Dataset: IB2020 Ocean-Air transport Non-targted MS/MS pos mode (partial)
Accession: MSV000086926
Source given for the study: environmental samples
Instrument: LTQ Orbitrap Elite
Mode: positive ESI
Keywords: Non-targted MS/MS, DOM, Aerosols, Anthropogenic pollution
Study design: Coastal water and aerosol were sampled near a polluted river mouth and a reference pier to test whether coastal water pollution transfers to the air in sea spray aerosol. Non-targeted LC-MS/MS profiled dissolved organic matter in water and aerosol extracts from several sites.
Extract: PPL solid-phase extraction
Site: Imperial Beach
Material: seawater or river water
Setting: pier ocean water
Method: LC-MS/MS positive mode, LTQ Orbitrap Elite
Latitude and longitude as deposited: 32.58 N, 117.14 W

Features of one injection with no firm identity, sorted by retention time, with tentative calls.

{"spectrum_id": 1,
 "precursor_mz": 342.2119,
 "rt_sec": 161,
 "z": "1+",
 "peaks": [[87.0436, 473, "C4H7O2+"], [89.0593, 572, "C4H9O2+"], [103.0385, 1000, "C4H7O3+"], [131.0699, 430, "C6H11O3+"], [133.0855, 584, "C6H13O3+"], [147.0648, 196, "C6H11O4+ (C8H21NO4 lost)"], [163.0961, 192, "C7H15O4+ (C7H17NO4 lost)"], [175.0961, 294, "C8H15O4+ (C6H17NO4 lost)"], [177.1117, 333, "C8H17O4+ (C6H15NO4 lost)"], [191.0909, 125], [251.1481, 178, "C11H23O6+ (C3H9NO2 lost)"], [269.1587, 194, "C11H25O7+ (C3H7NO lost)"], [297.1535, 542, "C12H25O8+ (C2H7N lost)"], [324.1066, 127]]}
Assignment: [M+NH4]+ of C14H28O8; a weak lead is CCOC(=O)COCCOCCOCCOCCOCCO or something close to it. (p = 0.51).
Chance of each structure for C14H28O8 [M+NH4]+: CCOC(=O)COCCOCCOCCOCCOCCO (42%); not listed (58%)

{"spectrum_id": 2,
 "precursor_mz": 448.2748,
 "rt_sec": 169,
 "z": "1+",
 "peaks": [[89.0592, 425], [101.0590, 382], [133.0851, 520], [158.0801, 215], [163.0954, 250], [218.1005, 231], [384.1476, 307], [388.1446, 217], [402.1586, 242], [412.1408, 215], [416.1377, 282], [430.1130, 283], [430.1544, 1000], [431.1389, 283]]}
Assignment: Composition C18H42NO11+; not identified further. A better scan would help confirm this.

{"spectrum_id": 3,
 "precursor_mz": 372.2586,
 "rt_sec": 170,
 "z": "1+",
 "peaks": [[89.0592, 942, "C4H9O2+"], [99.0435, 167, "C5H7O2+"], [101.0591, 1000, "C5H9O2+"], [103.0747, 226, "C5H11O2+"], [107.0698, 168, "C4H11O3+"], [119.0699, 135, "C5H11O3+"], [133.0854, 729, "C6H13O3+"], [145.0854, 851, "C7H13O3+"], [147.1009, 192, "C7H15O3+"], [151.0958, 172, "C6H15O4+"], [163.0959, 452, "C7H15O4+"], [207.1219, 270], [269.1584, 125, "C11H25O7+ (C5H13NO lost)"], [327.2001, 636, "C14H31O8+ (C2H7N lost)"]]}
Assignment: Ion C16H38NO8+, likely [M+NH4]+ of C16H34O8; structure open. (p = 0.85)

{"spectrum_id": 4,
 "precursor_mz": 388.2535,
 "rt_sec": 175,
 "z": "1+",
 "peaks": [[89.0592, 724, "C4H9O2+ (*CCOCCO)"], [107.0701, 68, "C4H11O3+ (*OCCOCCO)"], [133.0853, 1000, "C6H13O3+ (*CCOCCOCCO)"], [177.1115, 232, "C8H17O4+ (*CCOCCOCCOCCO)"], [183.0771, 287], [198.1121, 72, "C10H16NO3+ (C6H22O6 lost)"], [212.0263, 80], [256.0531, 89], [327.1548, 233], [342.1402, 63], [344.1054, 65], [370.1315, 92], [370.1752, 134], [371.2285, 86]]}
Assignment: Likely Octaethylene glycol, OCCOCCOCCOCCOCCOCCOCCOCCO (C16H34O9, [M+NH4]+). (p = 0.80).
Chance of each structure for C16H34O9 [M+NH4]+: Octaethylene glycol, OCCOCCOCCOCCOCCOCCOCCOCCO (80%); not listed (20%)

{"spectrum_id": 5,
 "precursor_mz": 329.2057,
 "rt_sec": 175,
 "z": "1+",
 "peaks": [[87.0441, 47, "C4H7O2+"], [89.0592, 1000, "C4H9O2+"], [90.0624, 250], [91.0632, 235], [107.0696, 129, "C4H11O3+"], [130.0865, 29], [133.0853, 692, "C6H13O3+ (C10H16N2O2 lost)"], [134.0886, 281], [135.0897, 339], [177.1115, 103, "C8H17O4+ (C8H12N2O lost)"], [179.1171, 74, "C10H15N2O+ (C6H14O4 lost)"], [199.0714, 38], [285.1075, 134], [311.0995, 64]]}
Assignment: Best ion formula, uncertain: C16H29N2O5+. A better scan would help confirm this. (p = 0.61)

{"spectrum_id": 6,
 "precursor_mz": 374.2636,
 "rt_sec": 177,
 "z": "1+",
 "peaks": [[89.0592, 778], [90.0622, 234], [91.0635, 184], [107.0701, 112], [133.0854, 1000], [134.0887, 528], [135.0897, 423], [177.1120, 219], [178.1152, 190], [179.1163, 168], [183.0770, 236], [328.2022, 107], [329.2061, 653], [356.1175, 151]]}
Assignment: Low-mass fragments fit 133.0854 C6H13O3+, 107.0701 C4H11O3+, 89.0592 C4H9O2+. Commonly read as 133.0854 (polyethylene glycol unit), 89.0592 (polyethylene glycol unit), though other structures fit. No formula scored well. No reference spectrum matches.

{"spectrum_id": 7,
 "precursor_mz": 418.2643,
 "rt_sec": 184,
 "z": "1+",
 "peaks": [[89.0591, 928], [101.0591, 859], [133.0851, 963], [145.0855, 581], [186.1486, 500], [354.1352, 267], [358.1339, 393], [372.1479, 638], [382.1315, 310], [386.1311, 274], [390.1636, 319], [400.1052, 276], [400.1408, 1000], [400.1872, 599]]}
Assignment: Best ion formula, uncertain: C17H40NO10+. This ion alone may not settle the call.

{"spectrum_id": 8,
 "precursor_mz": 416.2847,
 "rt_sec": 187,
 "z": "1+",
 "peaks": [[89.0591, 876, "C4H9O2+"], [90.0623, 111], [99.0436, 105, "C5H7O2+"], [101.0591, 615, "C5H9O2+"], [103.0746, 149, "C5H11O2+"], [107.0696, 122, "C4H11O3+"], [133.0853, 1000, "C6H13O3+"], [134.0886, 139], [145.0853, 555, "C7H13O3+"], [147.1009, 108, "C7H15O3+"], [151.0960, 136, "C6H15O4+"], [163.0959, 186, "C7H15O4+"], [207.1218, 183, "C9H19O5+"], [371.2259, 216, "C16H35O9+ (C2H7N lost)"]]}
Assignment: Ion C18H42NO9+, likely [M+NH4]+ of C18H38O9; structure open. (p = 0.81)

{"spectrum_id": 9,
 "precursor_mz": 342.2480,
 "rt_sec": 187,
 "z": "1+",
 "peaks": [[87.0435, 81, "C4H7O2+"], [89.0591, 495, "C4H9O2+"], [131.0694, 43, "C6H11O3+"], [133.0853, 1000, "C6H13O3+"], [147.1009, 47, "C7H15O3+ (C8H21NO4 lost)"], [177.1113, 154, "C8H17O4+ (C7H19NO3 lost)"], [221.1368, 47], [239.1476, 69, "C10H23O6+ (C5H13NO lost)"], [279.1784, 43, "C13H27O6+ (C2H9NO lost)"], [296.1108, 43], [297.1892, 247, "C13H29O7+ (C2H7N lost)"], [310.0917, 43], [324.1084, 90], [324.1435, 89]]}
Assignment: Ion C15H36NO7+, likely [M+NH4]+ of C15H32O7; structure open. (p = 0.77)

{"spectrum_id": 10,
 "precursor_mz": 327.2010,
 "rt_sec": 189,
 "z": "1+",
 "peaks": [[87.0435, 26], [89.0592, 1000, "C4H9O2+"], [90.0624, 23], [107.0697, 80, "C4H11O3+"], [130.0857, 30], [133.0854, 888, "C6H13O3+ (C8H18O5 lost)"], [134.0888, 31], [151.0958, 25], [177.1115, 147, "C8H17O4+ (C6H14O4 lost)"], [182.0491, 32], [208.0279, 46], [283.1733, 32], [309.1445, 25], [310.1277, 22]]}
Assignment: Likely heptaethylene glycol, OCCOCCOCCOCCOCCOCCOCCO or a close isomer (C14H30O8, [M+H]+). (p = 0.80).
Chance of each structure for C14H30O8 [M+H]+: heptaethylene glycol, OCCOCCOCCOCCOCCOCCOCCO (42%); not listed (58%)

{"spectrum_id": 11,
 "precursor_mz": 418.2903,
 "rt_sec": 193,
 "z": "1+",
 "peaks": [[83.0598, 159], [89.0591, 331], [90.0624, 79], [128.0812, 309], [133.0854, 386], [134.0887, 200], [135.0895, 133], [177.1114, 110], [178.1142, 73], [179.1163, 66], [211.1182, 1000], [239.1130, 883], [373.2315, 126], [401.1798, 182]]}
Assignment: Mass differences fit C2H7N to 373.2315. Low-mass fragments fit 133.0854 C6H13O3+, 128.0812 C5H10N3O+, 89.0591 C4H9O2+, 83.0598 C4H7N2+. Commonly read as 133.0854 (polyethylene glycol unit), 89.0591 (polyethylene glycol unit), though other structures fit. No formula scored well. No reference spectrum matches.

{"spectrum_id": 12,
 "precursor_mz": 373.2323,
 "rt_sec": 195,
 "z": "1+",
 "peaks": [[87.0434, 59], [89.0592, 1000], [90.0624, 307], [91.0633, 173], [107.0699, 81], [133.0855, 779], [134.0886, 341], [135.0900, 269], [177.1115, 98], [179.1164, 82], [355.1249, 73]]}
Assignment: Low-mass fragments fit 133.0855 C6H13O3+, 107.0699 C4H11O3+, 89.0592 C4H9O2+, 87.0434 C4H7O2+. Commonly read as 133.0855 (polyethylene glycol unit), 89.0592 (polyethylene glycol unit), though other structures fit. No formula scored well. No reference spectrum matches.

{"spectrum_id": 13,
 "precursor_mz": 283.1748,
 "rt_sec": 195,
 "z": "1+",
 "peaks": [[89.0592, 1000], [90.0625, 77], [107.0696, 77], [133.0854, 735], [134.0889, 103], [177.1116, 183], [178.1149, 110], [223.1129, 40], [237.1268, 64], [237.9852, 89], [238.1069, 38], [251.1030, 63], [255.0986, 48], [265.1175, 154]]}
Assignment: Ranked ion formulas (unconfirmed): C12H27O7+, score 0.62. The first would be C12H26O7 as [M+H]+. Assuming C12H27O7+: assigned ions: 177.1116 C8H17O4+, 133.0854 C6H13O3+, 107.0696 C4H11O3+, 89.0592 C4H9O2+. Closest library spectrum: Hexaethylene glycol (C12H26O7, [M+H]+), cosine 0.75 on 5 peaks; too weak to name it.

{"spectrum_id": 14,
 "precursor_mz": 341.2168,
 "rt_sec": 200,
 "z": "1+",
 "peaks": [[59.0487, 178, "C3H7O+"], [89.0591, 332, "C4H9O2+"], [99.0435, 221, "C5H7O2+"], [101.0591, 1000, "C5H9O2+"], [103.0748, 547, "C5H11O2+"], [119.0696, 90, "C5H11O3+"], [133.0854, 135, "C6H13O3+"], [145.0854, 527, "C7H13O3+ (C8H20O5 lost)"], [147.1009, 96, "C7H15O3+ (C8H18O5 lost)"], [159.1010, 86, "C8H15O3+ (C7H18O5 lost)"], [163.0959, 388, "C7H15O4+ (C8H18O4 lost)"], [207.1222, 85, "C9H19O5+ (C6H14O3 lost)"], [323.2509, 576], [341.2127, 202, "C15H33O8+ precursor"]]}
Assignment: Ion C15H33O8+, likely [M+H]+ of C15H32O8; structure open. A better scan would help confirm this. (p = 0.92)

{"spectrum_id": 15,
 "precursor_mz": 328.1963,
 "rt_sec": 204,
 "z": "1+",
 "peaks": [[89.0592, 388, "C4H9O2+"], [90.0625, 84], [117.0540, 1000, "C5H9O3+"], [133.0854, 378, "C6H13O3+ (C7H17NO5 lost)"], [134.0887, 80], [161.0803, 97, "C7H13O4+ (C6H17NO4 lost)"], [177.1116, 87, "C8H17O4+ (C5H13NO4 lost)"], [264.1231, 61], [268.1174, 56], [282.1332, 56], [292.1169, 72], [296.1112, 109], [310.1277, 180], [311.1680, 68, "C13H27O8+ (NH3 lost)"]]}
Assignment: Tentatively COC(=O)COCCOCCOCCOCCOCCO (C13H26O8, [M+NH4]+). Likely class: Carboxylic acids and derivatives. (p = 0.69).
Chance of each structure for C13H26O8 [M+NH4]+: COC(=O)COCCOCCOCCOCCOCCO (69%); not listed (31%)

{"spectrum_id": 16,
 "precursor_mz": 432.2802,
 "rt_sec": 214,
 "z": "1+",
 "peaks": [[87.0435, 40, "C4H7O2+"], [89.0592, 802, "C4H9O2+ (*CCOCCO)"], [107.0697, 64, "C4H11O3+ (*OCCOCCO)"], [131.0697, 29], [133.0854, 1000, "C6H13O3+ (*CCOCCOCCO)"], [177.1115, 243, "C8H17O4+ (*CCOCCOCCOCCO)"], [221.1369, 25], [239.1475, 23], [415.2537, 44]]}
Assignment: Likely Nonaethylene glycol, OCCOCCOCCOCCOCCOCCOCCOCCOCCO (C18H38O10, [M+NH4]+). Likely class: Organooxygen compounds. (p = 0.88).
Chance of each structure for C18H38O10 [M+NH4]+: Nonaethylene glycol, OCCOCCOCCOCCOCCOCCOCCOCCOCCO (88%); not listed (12%)

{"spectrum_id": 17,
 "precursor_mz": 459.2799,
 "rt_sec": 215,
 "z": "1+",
 "peaks": [[59.0488, 37], [87.0436, 102, "C4H7O2+"], [89.0592, 992, "C4H9O2+"], [99.0436, 76, "C5H7O2+"], [101.0592, 296, "C5H9O2+"], [103.0748, 68, "C5H11O2+"], [107.0697, 102, "C4H11O3+"], [131.0695, 36], [133.0855, 1000, "C6H13O3+"], [145.0854, 214, "C7H13O3+"], [147.1012, 47, "C7H15O3+"], [163.0958, 36], [177.1116, 142, "C8H17O4+"], [195.1219, 40]]}
Assignment: Tentatively decaethylene glycol, OCCOCCOCCOCCOCCOCCOCCOCCOCCOCCO (C20H42O11, [M+H]+). Likely class: Organooxygen compounds. (p = 0.67).
Chance of each structure for C20H42O11 [M+H]+: decaethylene glycol, OCCOCCOCCOCCOCCOCCOCCOCCOCCOCCO (67%); not listed (33%)

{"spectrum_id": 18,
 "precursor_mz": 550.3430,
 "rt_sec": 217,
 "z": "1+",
 "peaks": [[87.0436, 68, "C4H7O2+"], [89.0592, 627, "C4H9O2+"], [101.0592, 110, "C5H9O2+"], [107.0697, 46, "C4H11O3+"], [131.0699, 28], [133.0854, 1000, "C6H13O3+"], [145.0854, 160, "C7H13O3+"], [151.0959, 26], [177.1115, 236, "C8H17O4+"], [189.1114, 45, "C9H17O4+"], [195.1220, 39], [239.1483, 30]]}
Assignment: [M+NH4]+ of C23H48O13; a weak lead is OCCOCCOCCOCC(COCCOCCO)(COCCOCCO)COCCOCCO or something close to it. (p = 0.52)

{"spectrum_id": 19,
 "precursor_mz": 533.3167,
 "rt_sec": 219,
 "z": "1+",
 "peaks": [[74.0959, 154], [75.0992, 31], [87.0436, 99, "C4H7O2+"], [89.0592, 871, "C4H9O2+"], [99.0437, 30], [101.0591, 173, "C5H9O2+"], [107.0696, 72, "C4H11O3+"], [131.0700, 41, "C6H11O3+"], [133.0853, 1000, "C6H13O3+"], [145.0853, 142, "C7H13O3+"], [151.0962, 32], [177.1114, 169, "C8H17O4+"], [249.1158, 43], [497.2261, 81]]}
Assignment: [M+H]+ of C23H48O13; a weak lead is OCCOCCOCCOCC(COCCOCCO)(COCCOCCO)COCCOCCO or something close to it. (p = 0.50)

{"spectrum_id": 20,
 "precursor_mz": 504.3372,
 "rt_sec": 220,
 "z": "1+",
 "peaks": [[87.0436, 60, "C4H7O2+"], [89.0592, 861, "C4H9O2+"], [90.0624, 40], [107.0697, 63, "C4H11O3+"], [131.0698, 40], [133.0854, 1000, "C6H13O3+"], [134.0886, 65], [175.0957, 22], [177.1115, 244, "C8H17O4+"], [178.1147, 24], [221.1379, 26], [459.2786, 33]]}
Assignment: Tentatively CCOCCOCCOCCOCCOCCOCCOCCOCCOCCOCCO (C22H46O11, [M+NH4]+). Likely class: Organooxygen compounds. (p = 0.64).
Chance of each structure for C22H46O11 [M+NH4]+: CCOCCOCCOCCOCCOCCOCCOCCOCCOCCOCCO (64%); OCCOCCOCCOCCOCCCCOCCOCCOCCOCCOCCO (3%); not listed (33%)

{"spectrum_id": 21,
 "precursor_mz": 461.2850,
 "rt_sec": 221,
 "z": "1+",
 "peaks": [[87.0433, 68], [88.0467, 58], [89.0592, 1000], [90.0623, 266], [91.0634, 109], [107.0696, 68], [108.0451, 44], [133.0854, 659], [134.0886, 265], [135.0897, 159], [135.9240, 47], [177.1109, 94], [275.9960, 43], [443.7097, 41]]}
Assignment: Low-mass fragments fit 133.0854 C6H13O3+, 107.0696 C4H11O3+, 89.0592 C4H9O2+, 87.0433 C4H7O2+. Commonly read as 133.0854 (polyethylene glycol unit), 89.0592 (polyethylene glycol unit), though other structures fit. Ranked ion formulas (unconfirmed): C22H41N2O8+, score 0.13. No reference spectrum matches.

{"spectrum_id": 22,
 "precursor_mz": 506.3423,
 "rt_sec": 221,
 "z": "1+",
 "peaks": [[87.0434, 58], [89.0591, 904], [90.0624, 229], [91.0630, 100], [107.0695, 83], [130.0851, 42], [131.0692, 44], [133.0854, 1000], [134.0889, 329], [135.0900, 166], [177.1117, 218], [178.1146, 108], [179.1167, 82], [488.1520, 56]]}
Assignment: Low-mass fragments fit 133.0854 C6H13O3+, 107.0695 C4H11O3+, 89.0591 C4H9O2+, 87.0434 C4H7O2+. Commonly read as 133.0854 (polyethylene glycol unit), 89.0591 (polyethylene glycol unit), though other structures fit. No formula scored well. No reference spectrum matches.

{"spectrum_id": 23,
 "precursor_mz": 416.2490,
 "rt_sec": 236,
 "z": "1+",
 "peaks": [[59.0494, 27], [87.0436, 22], [89.0592, 267, "C4H9O2+ (*CCOCCO)"], [117.0541, 1000, "C5H9O3+"], [118.0572, 25], [133.0854, 305, "C6H13O3+ (*CCOCCOCCO)"], [161.0802, 122, "C7H13O4+"], [177.1116, 68, "C8H17O4+ (*CCOCCOCCOCCO)"]]}
Assignment: Likely COC(=O)COCCOCCOCCOCCOCCOCCOCCO (C17H34O10, [M+NH4]+). Likely class: Carboxylic acids and derivatives. (p = 0.70).
Chance of each structure for C17H34O10 [M+NH4]+: COC(=O)COCCOCCOCCOCCOCCOCCOCCO (70%); O=C(O)CCOCCOCCOCCOCCOCCOCCOCCO (4%); not listed (26%)

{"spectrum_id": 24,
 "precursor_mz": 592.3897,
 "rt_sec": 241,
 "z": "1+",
 "peaks": [[79.9220, 56], [84.0617, 55], [89.0592, 674, "C4H9O2+"], [111.9190, 57], [115.9339, 57], [133.0853, 1000, "C6H13O3+"], [152.8463, 60], [161.0714, 83], [177.1105, 187, "C8H17O4+"], [208.8431, 62], [217.1105, 59], [457.1964, 56], [517.1569, 60], [528.9240, 64]]}
Assignment: Ion C26H58NO13+, likely [M+NH4]+ of C26H54O13; structure open. Likely class: Organooxygen compounds. A better scan would help confirm this. (p = 0.81)

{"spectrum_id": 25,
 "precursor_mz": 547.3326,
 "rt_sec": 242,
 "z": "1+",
 "peaks": [[87.0436, 116, "C4H7O2+"], [89.0592, 1000, "C4H9O2+ (*CCOCCO)"], [90.0625, 52], [107.0697, 74, "C4H11O3+ (*OCCOCCO)"], [131.0698, 34], [133.0854, 784, "C6H13O3+ (*CCOCCOCCO)"], [134.0887, 66], [177.1115, 111, "C8H17O4+ (*CCOCCOCCOCCO)"]]}
Assignment: Likely dodecaethylene glycol, OCCOCCOCCOCCOCCOCCOCCOCCOCCOCCOCCOCCO (C24H50O13, [M+H]+). Likely class: Organooxygen compounds. (p = 0.84).
Chance of each structure for C24H50O13 [M+H]+: dodecaethylene glycol, OCCOCCOCCOCCOCCOCCOCCOCCOCCOCCOCCOCCO (84%); not listed (16%)

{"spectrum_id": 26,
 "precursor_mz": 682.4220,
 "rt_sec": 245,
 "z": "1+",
 "peaks": [[87.0435, 108, "C4H7O2+"], [89.0592, 755, "C4H9O2+"], [99.0434, 21], [101.0591, 108, "C5H9O2+"], [107.0697, 50, "C4H11O3+"], [127.0754, 24], [131.0695, 45, "C6H11O3+"], [133.0854, 1000, "C6H13O3+"], [145.0855, 81, "C7H13O3+"], [151.0962, 21], [175.0959, 20], [177.1115, 193, "C8H17O4+"], [189.1114, 22], [221.1389, 20]]}
Assignment: Ion C29H64NO16+, likely [M+NH4]+ of C29H60O16; structure open. (p = 0.79).
Chance of each structure for C29H60O16 [M+NH4]+: OCCOCCOCCOCCOCCOCCOCCOCC(O)COCCOCCOCCOCCOCCOCCO (in silico) (9%); COC(O)COCCOCCOCCOCCOCCOCCOCCOCCOCCOCCOCCOCCOCCO (5%); OCCOCCOCCOCCOCCOCCOCC(O)CC(O)COCCOCCOCCOCCOCCOCCO (in silico) (3%); not listed (83%)

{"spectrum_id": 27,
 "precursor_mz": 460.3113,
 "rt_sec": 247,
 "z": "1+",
 "peaks": [[59.0488, 30], [87.0436, 39], [89.0593, 263, "C4H9O2+"], [107.0698, 20], [117.0542, 1000, "C5H9O3+"], [118.0575, 49], [133.0855, 285, "C6H13O3+"], [161.0805, 130, "C7H13O4+"], [177.1116, 67, "C8H17O4+"]]}
Assignment: Ion C20H46NO10+, likely [M+NH4]+ of C20H42O10; structure open. Likely class: Organooxygen compounds. (p = 0.85)

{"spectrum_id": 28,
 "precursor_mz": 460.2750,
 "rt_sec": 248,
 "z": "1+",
 "peaks": [[87.0436, 55, "C4H7O2+"], [89.0591, 247, "C4H9O2+ (*CCOCCO)"], [117.0541, 1000, "C5H9O3+"], [133.0854, 303, "C6H13O3+ (*CCOCCOCCO)"], [161.0800, 112, "C7H13O4+"], [177.1124, 73, "C8H17O4+ (*CCOCCOCCOCCO)"]]}
Assignment: Likely COC(=O)COCCOCCOCCOCCOCCOCCOCCOCCO (C19H38O11, [M+NH4]+). Likely class: Carboxylic acids and derivatives. (p = 0.73).
Chance of each structure for C19H38O11 [M+NH4]+: COC(=O)COCCOCCOCCOCCOCCOCCOCCOCCO (73%); O=C(O)CCOCCOCCOCCOCCOCCOCCOCCOCCO (5%); not listed (22%)

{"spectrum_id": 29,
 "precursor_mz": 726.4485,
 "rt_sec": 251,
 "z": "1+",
 "peaks": [[87.0436, 110, "C4H7O2+"], [89.0592, 712, "C4H9O2+"], [101.0591, 93, "C5H9O2+"], [107.0698, 52, "C4H11O3+"], [131.0697, 46, "C6H11O3+"], [133.0854, 1000, "C6H13O3+"], [145.0853, 82, "C7H13O3+"], [175.0959, 21], [177.1114, 222, "C8H17O4+"]]}
Assignment: Ion C31H68NO17+, likely [M+NH4]+ of C31H64O17; structure open. Likely class: Glycerolipids. (p = 0.81).
Chance of each structure for C31H64O17 [M+NH4]+: OCCOCCOCCOCCOCCOCCOCCOCC(O)COCCOCCOCCOCCOCCOCCOCCO (in silico) (7%); OCCOCCOCCOCCOCCOCCOCCOCCOCC(O)COCCOCCOCCOCCOCCOCCO (in silico) (3%); not listed (90%)
